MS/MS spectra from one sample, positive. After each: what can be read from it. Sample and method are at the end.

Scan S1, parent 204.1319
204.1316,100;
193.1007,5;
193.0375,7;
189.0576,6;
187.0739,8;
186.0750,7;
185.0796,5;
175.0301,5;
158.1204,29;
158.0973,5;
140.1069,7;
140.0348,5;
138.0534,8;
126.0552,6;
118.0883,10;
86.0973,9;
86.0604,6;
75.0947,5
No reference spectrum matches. No formula scored well. RT 0.6 min.

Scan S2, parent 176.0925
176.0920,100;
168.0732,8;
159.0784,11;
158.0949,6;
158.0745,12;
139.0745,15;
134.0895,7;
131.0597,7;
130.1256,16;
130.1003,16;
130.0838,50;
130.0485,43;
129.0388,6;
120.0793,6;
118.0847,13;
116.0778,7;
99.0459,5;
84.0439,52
C7H14NO4+; most likely C7H13NO4 as [M+H]+. No structure assigned. RT 0.6 min.

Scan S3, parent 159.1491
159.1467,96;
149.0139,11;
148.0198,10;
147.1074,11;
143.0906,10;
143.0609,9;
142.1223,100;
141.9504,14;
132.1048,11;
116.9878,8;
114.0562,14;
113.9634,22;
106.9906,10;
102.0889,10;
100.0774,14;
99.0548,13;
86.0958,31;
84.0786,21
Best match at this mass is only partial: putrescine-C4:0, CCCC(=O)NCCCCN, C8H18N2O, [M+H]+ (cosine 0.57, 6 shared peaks). Candidate ion formulas, none certain: C8H19N2O+ 0.60. The first would be C8H18N2O as [M+H]+. If C8H19N2O+: fragments: 142.1223 C8H16NO+, 86.0958 C5H12N+. Losses from the precursor: NH3 to 142.1223. RT 0.6 min.

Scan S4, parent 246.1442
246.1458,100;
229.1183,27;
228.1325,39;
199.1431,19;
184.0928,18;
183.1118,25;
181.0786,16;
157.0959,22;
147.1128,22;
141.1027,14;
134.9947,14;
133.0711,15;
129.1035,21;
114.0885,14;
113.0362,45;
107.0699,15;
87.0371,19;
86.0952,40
Best ion formula, uncertain: C10H20N3O4+. This scan alone may not settle the call. RT 0.6 min.

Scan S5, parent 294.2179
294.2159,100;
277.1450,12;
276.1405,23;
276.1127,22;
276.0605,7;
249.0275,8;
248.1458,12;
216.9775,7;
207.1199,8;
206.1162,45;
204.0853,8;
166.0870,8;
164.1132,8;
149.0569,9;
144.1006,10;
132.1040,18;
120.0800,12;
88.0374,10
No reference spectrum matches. No formula scored well. Small ions: 166.0870 C9H12NO2+, 120.0800 C8H10N+. Often a marker: 120.0800 (phenylalanine immonium); isomers are possible. RT 0.6 min.

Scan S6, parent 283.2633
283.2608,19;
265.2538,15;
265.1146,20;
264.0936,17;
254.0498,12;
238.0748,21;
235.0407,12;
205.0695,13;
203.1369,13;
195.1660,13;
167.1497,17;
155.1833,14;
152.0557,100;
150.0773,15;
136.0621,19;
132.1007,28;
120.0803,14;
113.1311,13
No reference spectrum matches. No formula scored well. Losses from the precursor: H2O to 265.2538. RT 0.6 min.

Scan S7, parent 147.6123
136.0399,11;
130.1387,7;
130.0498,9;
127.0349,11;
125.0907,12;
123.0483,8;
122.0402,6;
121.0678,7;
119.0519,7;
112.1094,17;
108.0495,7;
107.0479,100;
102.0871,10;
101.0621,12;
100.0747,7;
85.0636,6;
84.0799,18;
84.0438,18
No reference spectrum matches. No formula scored well. RT 0.6 min.

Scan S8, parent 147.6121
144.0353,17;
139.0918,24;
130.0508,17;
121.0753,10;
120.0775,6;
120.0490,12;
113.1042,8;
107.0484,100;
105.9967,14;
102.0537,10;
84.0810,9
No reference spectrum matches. No formula scored well. RT 0.7 min.

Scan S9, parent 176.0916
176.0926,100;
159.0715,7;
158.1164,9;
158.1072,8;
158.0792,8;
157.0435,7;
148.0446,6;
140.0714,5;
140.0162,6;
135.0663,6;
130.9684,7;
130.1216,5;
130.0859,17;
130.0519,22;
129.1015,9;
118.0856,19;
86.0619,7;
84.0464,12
C7H14NO4+; most likely C7H13NO4 as [M+H]+. No structure assigned. RT 0.7 min.

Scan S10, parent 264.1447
264.1423,16 C11H22NO6+ precursor;
246.1335,100 C11H20NO5+;
246.0898,12;
230.0558,5;
228.1207,14;
204.0938,7;
201.1322,7;
200.1277,30 C10H18NO3+;
182.1188,11;
164.9869,7;
132.0956,13;
131.1229,6;
131.0544,22;
126.0553,7 C6H8NO2+;
122.0703,5;
120.0799,7 C8H10N+;
109.1047,6;
86.0956,9 C5H12N+
Best ion formula, uncertain: C11H22NO6+. (p = 0.61). RT 0.7 min.

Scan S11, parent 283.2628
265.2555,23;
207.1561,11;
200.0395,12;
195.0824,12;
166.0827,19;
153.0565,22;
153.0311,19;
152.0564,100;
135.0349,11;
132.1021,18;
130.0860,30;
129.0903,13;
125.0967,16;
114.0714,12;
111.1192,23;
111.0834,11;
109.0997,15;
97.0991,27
The ion is C18H35O2+. Some main peaks are unassigned, so the spectrum may be mixed. RT 0.7 min.

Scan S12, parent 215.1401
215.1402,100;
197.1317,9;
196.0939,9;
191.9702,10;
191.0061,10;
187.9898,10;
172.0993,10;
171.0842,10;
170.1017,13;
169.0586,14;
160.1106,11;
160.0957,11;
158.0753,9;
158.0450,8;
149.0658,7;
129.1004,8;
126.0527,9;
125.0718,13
Best ion formula, uncertain: C10H19N2O3+. This scan alone may not settle the call. RT 0.7 min.

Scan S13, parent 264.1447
264.1424,57 C11H22NO6+ precursor;
247.1500,10;
246.1329,100 C11H20NO5+;
228.1242,19 C11H18NO4+;
225.1174,13;
218.1402,30;
201.1313,9;
200.1278,41 C10H18NO3+;
189.0052,9;
183.0844,8;
182.1169,8 C10H16NO2+;
181.0473,8;
166.0870,16 C9H12NO2+;
158.0765,11;
150.9768,8;
132.1013,14 C6H14NO2+;
120.0772,17;
114.0705,8
Best ion formula, uncertain: C11H22NO6+. Class: Carboxylic acids and derivatives. (p = 0.83). RT 0.7 min.

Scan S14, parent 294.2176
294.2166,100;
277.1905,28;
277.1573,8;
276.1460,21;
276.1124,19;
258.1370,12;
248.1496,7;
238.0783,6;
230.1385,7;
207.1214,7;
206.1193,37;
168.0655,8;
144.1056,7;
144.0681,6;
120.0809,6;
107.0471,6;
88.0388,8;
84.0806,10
Best ion formula, uncertain: C16H28N3O2+. This scan alone may not settle the call. RT 0.7 min.

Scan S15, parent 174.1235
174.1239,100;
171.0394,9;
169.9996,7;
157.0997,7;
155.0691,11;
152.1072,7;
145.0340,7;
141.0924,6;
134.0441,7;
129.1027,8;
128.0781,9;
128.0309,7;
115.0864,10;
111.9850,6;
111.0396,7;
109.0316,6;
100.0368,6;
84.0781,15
Best ion formula, uncertain: C7H16N3O2+. This scan alone may not settle the call. RT 0.7 min.

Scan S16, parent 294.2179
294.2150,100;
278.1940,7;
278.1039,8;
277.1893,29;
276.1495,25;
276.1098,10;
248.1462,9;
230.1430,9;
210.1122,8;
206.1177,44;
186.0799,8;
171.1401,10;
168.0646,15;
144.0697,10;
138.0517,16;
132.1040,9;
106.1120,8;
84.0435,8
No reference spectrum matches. No formula scored well. Small ions: 84.0435 C4H6NO+. Often a marker: 84.0435 (glutamate or glutamine fragment); isomers are possible. RT 0.7 min.

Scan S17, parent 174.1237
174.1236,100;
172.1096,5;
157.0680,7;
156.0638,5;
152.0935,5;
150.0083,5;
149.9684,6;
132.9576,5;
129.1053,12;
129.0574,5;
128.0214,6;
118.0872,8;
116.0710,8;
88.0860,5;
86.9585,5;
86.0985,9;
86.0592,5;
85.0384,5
Best ion formula, uncertain: C7H16N3O2+. This scan alone may not settle the call. RT 0.7 min.

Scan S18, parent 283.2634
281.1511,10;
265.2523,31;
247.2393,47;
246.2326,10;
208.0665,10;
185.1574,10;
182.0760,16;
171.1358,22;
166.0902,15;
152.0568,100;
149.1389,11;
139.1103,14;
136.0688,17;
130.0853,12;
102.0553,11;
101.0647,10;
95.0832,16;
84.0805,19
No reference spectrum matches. No formula scored well. Losses from the precursor: H2O to 265.2523. RT 0.7 min.

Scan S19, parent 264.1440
264.1429,75 C11H22NO6+ precursor;
247.1228,9;
246.1328,100 C11H20NO5+;
228.1242,35 C11H18NO4+;
218.1422,15;
218.0414,6;
203.0696,5;
200.1279,27 C10H18NO3+;
182.1147,10;
181.0632,5;
166.0863,21 C9H12NO2+;
133.0438,6;
132.1002,6;
132.0625,6;
131.0572,15;
114.0669,6;
110.0751,7;
109.0640,6 C7H9O+
C11H22NO6+; most likely C11H21NO6 as [M+H]+. No structure assigned. Class: Carboxylic acids and derivatives. (p = 0.78). RT 0.7 min.

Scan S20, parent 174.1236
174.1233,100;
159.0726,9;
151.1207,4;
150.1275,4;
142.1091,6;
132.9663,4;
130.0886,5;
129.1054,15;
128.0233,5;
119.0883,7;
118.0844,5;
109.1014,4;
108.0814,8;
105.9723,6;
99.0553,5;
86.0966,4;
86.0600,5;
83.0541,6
Best ion formula, uncertain: C7H16N3O2+. This scan alone may not settle the call. RT 0.7 min.

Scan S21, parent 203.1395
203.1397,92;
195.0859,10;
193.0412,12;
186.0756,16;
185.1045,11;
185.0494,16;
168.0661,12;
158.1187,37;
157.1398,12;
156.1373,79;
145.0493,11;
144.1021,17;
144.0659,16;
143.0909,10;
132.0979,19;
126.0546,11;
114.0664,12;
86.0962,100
C9H19N2O3+; most likely C9H18N2O3 as [M+H]+. No structure assigned. RT 0.7 min.

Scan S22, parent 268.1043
268.1041,72 C10H14N5O4+ precursor;
266.1797,5;
197.0582,5;
162.0557,4;
153.0534,10;
152.0574,71 C5H6N5O+;
137.0648,5;
137.0444,13;
136.0617,100 C5H6N5+;
130.0863,5 C6H12NO2+;
117.0561,5
Best ion formula, uncertain: C10H14N5O4+. This scan alone may not settle the call. (p = 0.84). RT 0.8 min.
Chance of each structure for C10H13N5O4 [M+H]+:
- 0.25 Adenosine, Nc1ncnc2c1ncn2C1OC(CO)C(O)C1O
- 0.75 none of these

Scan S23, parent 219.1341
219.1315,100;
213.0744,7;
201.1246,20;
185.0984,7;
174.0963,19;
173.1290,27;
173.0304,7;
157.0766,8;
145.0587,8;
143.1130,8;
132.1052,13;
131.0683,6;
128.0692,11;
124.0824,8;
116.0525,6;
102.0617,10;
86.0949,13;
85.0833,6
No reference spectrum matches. No formula scored well. Losses from the precursor: H2O to 201.1246, CH2O2 to 173.1290. RT 0.8 min.

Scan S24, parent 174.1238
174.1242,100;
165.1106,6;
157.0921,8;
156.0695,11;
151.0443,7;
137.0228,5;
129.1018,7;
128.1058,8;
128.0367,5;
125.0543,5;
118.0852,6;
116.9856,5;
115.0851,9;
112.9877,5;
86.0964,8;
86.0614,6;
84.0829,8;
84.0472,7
Best ion formula, uncertain: C7H16N3O2+. This scan alone may not settle the call. RT 0.8 min.

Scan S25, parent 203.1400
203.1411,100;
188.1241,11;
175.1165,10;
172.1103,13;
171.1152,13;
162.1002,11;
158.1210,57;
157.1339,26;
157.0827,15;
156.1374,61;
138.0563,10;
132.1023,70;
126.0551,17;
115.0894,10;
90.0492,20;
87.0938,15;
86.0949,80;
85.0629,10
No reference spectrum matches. No formula scored well. Losses from the precursor: CH2O2 to 157.1339. Small ions: 157.1339 C8H17N2O+, 132.1023 C6H14NO2+. RT 0.8 min.

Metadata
Organism or sample type: Mus musculus
Acquired on: maXis
Sample: material: feces; time: 2-3 months; strain: FVB; treatment: normal chow diet; method: reverse phase C18, ESI positive, maXis Impact HD; antibiotics: none; extract: ethanol-water (9:1)
Title: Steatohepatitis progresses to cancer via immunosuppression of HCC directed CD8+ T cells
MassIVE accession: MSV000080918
